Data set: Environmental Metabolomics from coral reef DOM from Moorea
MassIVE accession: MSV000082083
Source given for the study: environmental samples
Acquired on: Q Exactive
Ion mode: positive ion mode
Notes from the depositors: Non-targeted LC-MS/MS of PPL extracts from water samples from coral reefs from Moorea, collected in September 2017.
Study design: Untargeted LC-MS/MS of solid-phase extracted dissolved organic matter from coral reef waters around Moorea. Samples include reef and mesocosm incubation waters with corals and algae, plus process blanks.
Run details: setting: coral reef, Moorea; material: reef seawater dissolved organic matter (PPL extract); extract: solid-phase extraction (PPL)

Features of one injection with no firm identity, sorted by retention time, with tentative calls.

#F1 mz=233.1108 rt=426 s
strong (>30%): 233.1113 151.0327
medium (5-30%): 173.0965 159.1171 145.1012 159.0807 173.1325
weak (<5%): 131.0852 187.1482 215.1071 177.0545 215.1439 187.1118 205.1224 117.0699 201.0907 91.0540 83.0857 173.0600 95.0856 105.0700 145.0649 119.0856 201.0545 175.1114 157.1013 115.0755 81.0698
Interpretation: [M+H]+ of C13H16N2S; a weak lead is N-Cyclohexyl-1,3-benzothiazol-2-amine, c1ccc2sc(NC3CCCCC3)nc2c1 or something close to it.
Candidates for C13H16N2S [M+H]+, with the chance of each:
12% N-Cyclohexyl-1,3-benzothiazol-2-amine, c1ccc2sc(NC3CCCCC3)nc2c1
88% none of these
Peak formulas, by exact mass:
117.0699 C9H9+
131.0852 C10H11+
145.1012 C11H13+
151.0327 C7H7N2S+
159.1171 C12H15+
173.1325 C13H17+
233.1113 precursor

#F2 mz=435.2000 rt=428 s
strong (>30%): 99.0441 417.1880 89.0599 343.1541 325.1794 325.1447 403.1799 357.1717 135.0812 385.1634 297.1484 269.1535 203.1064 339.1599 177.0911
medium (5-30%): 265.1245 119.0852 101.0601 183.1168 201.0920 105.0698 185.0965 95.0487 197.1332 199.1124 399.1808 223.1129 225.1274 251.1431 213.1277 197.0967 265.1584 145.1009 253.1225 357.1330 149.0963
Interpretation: Ion formula probably C23H31O8+. This scan alone may not settle the call.
Peak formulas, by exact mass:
89.0599 C4H9O2+
95.0487 C6H7O+
99.0441 C5H7O2+
101.0601 C5H9O2+
105.0698 C8H9+
119.0852 C9H11+
135.0812 C9H11O+
145.1009 C11H13+
149.0963 C10H13O+
177.0911 C11H13O2+
183.1168 C14H15+
185.0965 C13H13O+
197.0967 C14H13O+
197.1332 C15H17+
199.1124 C14H15O+
201.0920 C13H13O2+
203.1064 C13H15O2+
213.1277 C15H17O+
223.1129 C16H15O+
225.1274 C16H17O+
251.1431 C18H19O+
253.1225 C17H17O2+
265.1584 C19H21O+
269.1535 C18H21O2+
297.1484 C19H21O3+
325.1447 C20H21O4+
325.1794 C21H25O3+
339.1599 C21H23O4+
343.1541 C20H23O5+
357.1330 C20H21O6+
357.1717 C21H25O5+
385.1634 C22H25O6+
399.1808 C23H27O6+

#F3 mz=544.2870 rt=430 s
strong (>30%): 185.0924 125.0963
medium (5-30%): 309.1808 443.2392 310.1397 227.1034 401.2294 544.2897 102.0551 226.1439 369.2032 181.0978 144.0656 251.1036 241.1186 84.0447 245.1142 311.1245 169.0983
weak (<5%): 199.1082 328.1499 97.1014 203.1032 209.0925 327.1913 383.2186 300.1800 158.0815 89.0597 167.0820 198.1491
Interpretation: Small ions: 144.0656 C6H10NO3+, 102.0551 C4H8NO2+, 84.0447 C4H6NO+. No formula scored well. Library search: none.

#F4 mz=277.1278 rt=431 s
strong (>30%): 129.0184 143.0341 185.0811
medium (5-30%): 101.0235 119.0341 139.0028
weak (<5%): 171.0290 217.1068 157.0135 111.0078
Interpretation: Tentatively CCCCOC(=O)CC(O)(CC(=O)OC)C(=O)OC (C12H20O7, [M+H]+). Class: Carboxylic acids and derivatives.
Candidates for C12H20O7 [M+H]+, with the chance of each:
50% CCCCOC(=O)CC(O)(CC(=O)OC)C(=O)OC
50% none of these
Peak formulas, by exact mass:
101.0235 C4H5O3+
119.0341 C4H7O4+
129.0184 C5H5O4+
143.0341 C6H7O4+
185.0811 C9H13O4+

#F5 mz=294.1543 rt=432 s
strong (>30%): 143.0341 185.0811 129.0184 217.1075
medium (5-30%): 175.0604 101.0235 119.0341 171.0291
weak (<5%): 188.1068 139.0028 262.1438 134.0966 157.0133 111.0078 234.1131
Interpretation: Tentatively CCCCOC(=O)CC(O)(CC(=O)OC)C(=O)OC (C12H20O7, [M+NH4]+). Class: Carboxylic acids and derivatives.
Candidates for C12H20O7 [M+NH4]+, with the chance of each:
64% CCCCOC(=O)CC(O)(CC(=O)OC)C(=O)OC
36% none of these
Peak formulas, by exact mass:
101.0235 C4H5O3+
119.0341 C4H7O4+
129.0184 C5H5O4+
143.0341 C6H7O4+
175.0604 C7H11O5+
185.0811 C9H13O4+
217.1075 C10H17O5+

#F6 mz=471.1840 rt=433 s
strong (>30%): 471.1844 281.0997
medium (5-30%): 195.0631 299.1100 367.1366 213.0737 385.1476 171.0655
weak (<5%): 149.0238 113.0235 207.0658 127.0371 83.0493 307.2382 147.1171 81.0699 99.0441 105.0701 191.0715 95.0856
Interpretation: Likely CC(O)CC(=O)OC(C)CC(=O)OC(C)CC(=O)OC(C)CC(=O)OC(C)CC(=O)O (C20H32O11, [M+Na]+). Class: Carboxylic acids and derivatives.
Candidates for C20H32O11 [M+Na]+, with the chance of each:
77% CC(O)CC(=O)OC(C)CC(=O)OC(C)CC(=O)OC(C)CC(=O)OC(C)CC(=O)O
23% none of these
Peak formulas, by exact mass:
113.0235 C5H5O3+
127.0371 C4H8NaO3+
149.0238 C8H5O3+
171.0655 C8H11O4+
195.0631 C8H12NaO4+
207.0658 C11H11O4+
213.0737 C8H14NaO5+
281.0997 C12H18NaO6+
299.1100 C12H20NaO7+
367.1366 C16H24NaO8+
471.1844 precursor

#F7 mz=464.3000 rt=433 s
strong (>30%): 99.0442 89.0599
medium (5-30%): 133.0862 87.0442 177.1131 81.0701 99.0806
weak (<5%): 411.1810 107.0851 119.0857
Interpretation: Small ions: 89.0599 C4H9O2+, 87.0442 C4H7O2+, 81.0701 C6H9+. Ranked ion formulas (unconfirmed): C26H42NO6+ 0.43. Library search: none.

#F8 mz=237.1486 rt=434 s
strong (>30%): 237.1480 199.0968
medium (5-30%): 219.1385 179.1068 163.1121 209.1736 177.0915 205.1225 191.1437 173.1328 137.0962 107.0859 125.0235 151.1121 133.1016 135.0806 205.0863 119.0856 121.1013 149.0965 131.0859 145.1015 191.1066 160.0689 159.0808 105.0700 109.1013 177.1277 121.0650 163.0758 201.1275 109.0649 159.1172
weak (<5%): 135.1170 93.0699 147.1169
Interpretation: Ion formula C14H21O3+; adduct and structure open.
Peak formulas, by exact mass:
93.0699 C7H9+
105.0700 C8H9+
107.0859 C8H11+
109.0649 C7H9O+
109.1013 C8H13+
119.0856 C9H11+
121.0650 C8H9O+
121.1013 C9H13+
125.0235 C6H5O3+
131.0859 C10H11+
133.1016 C10H13+
135.0806 C9H11O+
135.1170 C10H15+
137.0962 C9H13O+
145.1015 C11H13+
147.1169 C11H15+
149.0965 C10H13O+
151.1121 C10H15O+
159.0808 C11H11O+
159.1172 C12H15+
163.0758 C10H11O2+
163.1121 C11H15O+
173.1328 C13H17+
177.0915 C11H13O2+
177.1277 C12H17O+
179.1068 C11H15O2+
191.1066 C12H15O2+
191.1437 C13H19O+
201.1275 C14H17O+
205.1225 C13H17O2+
219.1385 C14H19O2+
237.1480 precursor

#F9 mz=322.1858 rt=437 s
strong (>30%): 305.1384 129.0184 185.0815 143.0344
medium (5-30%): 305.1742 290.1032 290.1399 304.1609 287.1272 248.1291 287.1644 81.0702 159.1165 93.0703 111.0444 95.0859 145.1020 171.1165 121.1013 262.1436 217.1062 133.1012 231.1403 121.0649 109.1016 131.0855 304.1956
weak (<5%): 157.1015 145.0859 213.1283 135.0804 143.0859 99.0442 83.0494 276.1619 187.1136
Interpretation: Ion formula C14H28NO7+; adduct and structure open. This scan alone may not settle the call.

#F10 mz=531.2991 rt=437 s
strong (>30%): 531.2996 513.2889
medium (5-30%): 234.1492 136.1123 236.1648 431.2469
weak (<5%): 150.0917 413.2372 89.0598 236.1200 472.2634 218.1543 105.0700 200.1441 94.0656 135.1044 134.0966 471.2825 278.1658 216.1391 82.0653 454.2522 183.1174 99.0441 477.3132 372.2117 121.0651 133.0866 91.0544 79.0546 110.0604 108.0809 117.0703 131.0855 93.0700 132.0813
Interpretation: Neutral losses: H2O to 513.2889. Small ions: 136.1123 C9H14N+, 134.0966 C9H12N+, 105.0700 C8H9+, 94.0656 C6H8N+, 89.0598 C4H9O2+, 82.0653 C5H8N+. Ranked ion formulas (unconfirmed): C36H39N2O2+ 0.21. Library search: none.

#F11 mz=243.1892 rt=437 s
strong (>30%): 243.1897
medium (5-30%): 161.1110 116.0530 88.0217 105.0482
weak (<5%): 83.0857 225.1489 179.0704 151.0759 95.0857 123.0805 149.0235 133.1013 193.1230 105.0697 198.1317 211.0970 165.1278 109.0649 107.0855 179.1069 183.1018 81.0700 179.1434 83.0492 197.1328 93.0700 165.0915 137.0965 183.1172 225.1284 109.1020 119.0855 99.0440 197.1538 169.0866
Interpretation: Ion formula C13H27N2S+; adduct and structure open. This scan alone may not settle the call.
Peak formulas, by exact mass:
81.0700 C6H9+
83.0857 C6H11+
88.0217 C3H6NS+
93.0700 C7H9+
95.0857 C7H11+
105.0482 C3H9N2S+
105.0697 C8H9+
107.0855 C8H11+
109.1020 C8H13+
116.0530 C5H10NS+
119.0855 C9H11+
133.1013 C10H13+
161.1110 C7H17N2S+
198.1317 C11H20NS+
243.1897 precursor

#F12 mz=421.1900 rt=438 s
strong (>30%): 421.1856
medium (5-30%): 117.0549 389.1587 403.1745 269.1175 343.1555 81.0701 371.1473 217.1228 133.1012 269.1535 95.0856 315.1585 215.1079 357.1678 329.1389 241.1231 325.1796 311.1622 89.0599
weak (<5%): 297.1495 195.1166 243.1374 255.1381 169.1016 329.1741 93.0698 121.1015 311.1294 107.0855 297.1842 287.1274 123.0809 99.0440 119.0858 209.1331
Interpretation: Small ions: 169.1016 C13H13+, 133.1012 C10H13+, 121.1015 C9H13+, 119.0858 C9H11+, 117.0549 C5H9O3+, 107.0855 C8H11+, 95.0856 C7H11+, 93.0698 C7H9+, 89.0599 C4H9O2+, 81.0701 C6H9+. No formula scored well. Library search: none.

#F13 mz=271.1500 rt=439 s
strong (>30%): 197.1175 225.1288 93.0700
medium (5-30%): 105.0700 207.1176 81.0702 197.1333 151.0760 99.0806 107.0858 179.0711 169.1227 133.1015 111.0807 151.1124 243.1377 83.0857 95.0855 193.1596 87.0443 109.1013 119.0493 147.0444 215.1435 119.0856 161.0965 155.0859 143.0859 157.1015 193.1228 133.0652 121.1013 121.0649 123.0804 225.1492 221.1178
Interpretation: Small ions: 157.1015 C12H13+, 155.0859 C12H11+, 151.1124 C10H15O+, 143.0859 C11H11+, 133.1015 C10H13+, 121.1013 C9H13+, 119.0856 C9H11+, 109.1013 C8H13+, 107.0858 C8H11+, 105.0700 C8H9+, 95.0855 C7H11+, 93.0700 C7H9+, 87.0443 C4H7O2+, 83.0857 C6H11+, 81.0702 C6H9+. No formula scored well. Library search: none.

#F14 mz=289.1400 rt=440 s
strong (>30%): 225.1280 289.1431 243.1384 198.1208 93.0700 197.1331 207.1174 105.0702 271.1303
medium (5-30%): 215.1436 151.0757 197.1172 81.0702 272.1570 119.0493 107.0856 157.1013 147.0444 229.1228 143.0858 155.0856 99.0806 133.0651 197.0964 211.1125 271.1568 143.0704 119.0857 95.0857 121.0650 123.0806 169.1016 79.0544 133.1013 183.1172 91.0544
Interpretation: Neutral losses: H2O to 271.1303. Small ions: 133.1013 C10H13+, 119.0857 C9H11+, 107.0856 C8H11+, 105.0702 C8H9+, 95.0857 C7H11+, 93.0700 C7H9+, 91.0544 C7H7+, 81.0702 C6H9+, 79.0544 C6H7+. No formula scored well. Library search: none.

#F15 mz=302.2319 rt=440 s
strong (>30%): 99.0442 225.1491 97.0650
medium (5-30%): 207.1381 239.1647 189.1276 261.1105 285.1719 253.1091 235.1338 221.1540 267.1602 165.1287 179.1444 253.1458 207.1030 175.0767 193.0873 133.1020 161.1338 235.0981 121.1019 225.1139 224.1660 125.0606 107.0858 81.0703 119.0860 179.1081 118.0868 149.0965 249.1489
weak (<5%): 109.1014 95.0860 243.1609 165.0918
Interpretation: Ion formula probably C16H32NO4+. This scan alone may not settle the call.
Peak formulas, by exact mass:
81.0703 C6H9+
97.0650 C6H9O+
99.0442 C5H7O2+
107.0858 C8H11+
109.1014 C8H13+
119.0860 C9H11+
121.1019 C9H13+
125.0606 C7H9O2+
133.1020 C10H13+
149.0965 C10H13O+
161.1338 C12H17+
165.1287 C11H17O+
189.1276 C13H17O+
207.1381 C13H19O2+
221.1540 C14H21O2+
224.1660 C13H22NO2+
225.1491 C13H21O3+
239.1647 C14H23O3+

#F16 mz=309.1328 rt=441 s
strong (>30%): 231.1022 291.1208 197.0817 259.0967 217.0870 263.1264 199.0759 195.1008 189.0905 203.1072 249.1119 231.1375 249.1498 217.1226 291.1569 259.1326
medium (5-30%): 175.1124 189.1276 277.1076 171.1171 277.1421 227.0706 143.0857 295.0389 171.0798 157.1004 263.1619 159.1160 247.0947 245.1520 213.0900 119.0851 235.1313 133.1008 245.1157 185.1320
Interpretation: C16H21O6+; most likely C16H20O6 as [M+H]+. No structure assigned.
Peak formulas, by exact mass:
119.0851 C9H11+
133.1008 C10H13+
143.0857 C11H11+
157.1004 C12H13+
171.0798 C12H11O+
171.1171 C13H15+
175.1124 C12H15O+
185.1320 C14H17+
189.0905 C12H13O2+
189.1276 C13H17O+
195.1008 C11H15O3+
197.0817 C10H13O4+
199.0759 C13H11O2+
203.1072 C13H15O2+
213.0900 C14H13O2+
217.0870 C13H13O3+
217.1226 C14H17O2+
227.0706 C14H11O3+
231.1022 C14H15O3+
231.1375 C15H19O2+
249.1119 C14H17O4+
259.0967 C15H15O4+
277.1076 C15H17O5+
